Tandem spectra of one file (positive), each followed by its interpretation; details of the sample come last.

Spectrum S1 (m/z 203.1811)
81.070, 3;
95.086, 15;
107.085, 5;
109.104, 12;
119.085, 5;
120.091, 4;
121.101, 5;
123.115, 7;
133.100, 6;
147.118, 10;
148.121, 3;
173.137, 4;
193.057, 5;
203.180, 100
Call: The ion is C15H23+. RT 7.5 min.

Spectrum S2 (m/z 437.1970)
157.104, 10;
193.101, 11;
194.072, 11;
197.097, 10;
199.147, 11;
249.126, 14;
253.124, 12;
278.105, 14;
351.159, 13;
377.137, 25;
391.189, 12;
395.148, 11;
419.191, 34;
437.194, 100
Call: Losses from the precursor: C3H6 to 395.148, CH2O2 to 391.189. No confident formula. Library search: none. RT 7.5 min.

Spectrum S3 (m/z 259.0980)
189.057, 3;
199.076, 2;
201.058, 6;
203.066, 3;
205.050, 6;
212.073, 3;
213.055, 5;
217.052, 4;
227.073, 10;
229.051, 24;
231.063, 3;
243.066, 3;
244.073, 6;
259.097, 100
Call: C15H15O4+; most likely C15H14O4 as [M+H]+. No structure assigned. A better scan would help confirm this. Confidence 0.86. RT 7.5 min.
Chance of each structure for C15H14O4 [M+H]+: 5-Methoxyseselin, COc1cc2c(c3oc(=O)ccc13)C=CC(C)(C)O2 (14%) | Xanthoxyletin, COc1c2c(cc3oc(=O)ccc13)OC(C)(C)C=C2 (7%) | Alloxanthoxyletin, COc1cc2oc(=O)ccc2c2c1C=CC(C)(C)O2 (5%) | none of these (74%)
Annotated peaks: m/z 199.076 C13H11O2+ loss of C2H4O2 | m/z 205.050 C11H9O4+ loss of C4H6 | m/z 213.055 C13H9O3+ loss of C2H6O | m/z 229.051 C13H9O4+ loss of C2H6 | m/z 243.066 C14H11O4+ loss of CH4 | m/z 259.097 C15H15O4+ precursor

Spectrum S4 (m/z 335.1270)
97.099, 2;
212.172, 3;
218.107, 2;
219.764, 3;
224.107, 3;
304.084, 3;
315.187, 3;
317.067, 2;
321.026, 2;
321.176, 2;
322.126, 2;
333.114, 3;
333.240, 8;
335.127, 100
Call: The ion is C19H20NaO4+. Another ion of the same compound would help confirm this. RT 7.5 min.

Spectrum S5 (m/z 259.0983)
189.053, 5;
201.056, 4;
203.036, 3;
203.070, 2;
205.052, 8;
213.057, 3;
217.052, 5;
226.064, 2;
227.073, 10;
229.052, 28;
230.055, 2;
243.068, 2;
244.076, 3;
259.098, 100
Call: The ion is C15H15O4+. A better scan would help confirm this. RT 7.5 min.

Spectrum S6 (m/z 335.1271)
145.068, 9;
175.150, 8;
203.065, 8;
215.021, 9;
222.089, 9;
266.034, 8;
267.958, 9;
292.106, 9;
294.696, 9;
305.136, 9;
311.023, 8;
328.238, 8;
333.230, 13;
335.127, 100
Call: Ion formula probably C19H20NaO4+. Another ion of the same compound would help confirm this. RT 7.5 min.

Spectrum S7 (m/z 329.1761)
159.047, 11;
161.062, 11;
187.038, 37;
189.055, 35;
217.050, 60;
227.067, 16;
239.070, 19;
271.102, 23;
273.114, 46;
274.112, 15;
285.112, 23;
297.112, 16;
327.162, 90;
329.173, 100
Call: Ion formula probably C20H25O4+. A better scan would help confirm this. RT 7.6 min.

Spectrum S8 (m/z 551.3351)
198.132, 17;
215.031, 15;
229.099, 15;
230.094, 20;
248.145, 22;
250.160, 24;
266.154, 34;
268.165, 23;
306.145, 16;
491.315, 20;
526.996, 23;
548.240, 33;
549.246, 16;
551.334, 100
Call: Ion formula probably C32H48NaO6+. A better scan would help confirm this. RT 7.6 min.

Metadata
Sample origin: Citrus sinensis
MS platform: maXis 4G
Preparation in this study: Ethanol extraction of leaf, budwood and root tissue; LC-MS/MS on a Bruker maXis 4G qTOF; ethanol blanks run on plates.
Run details: health: Survivor; setting: orchard grove; material: Roots; extract: ethanol; genotype: rootstock Swingle; disease rating: 1; strain: Hamlin scion
Study: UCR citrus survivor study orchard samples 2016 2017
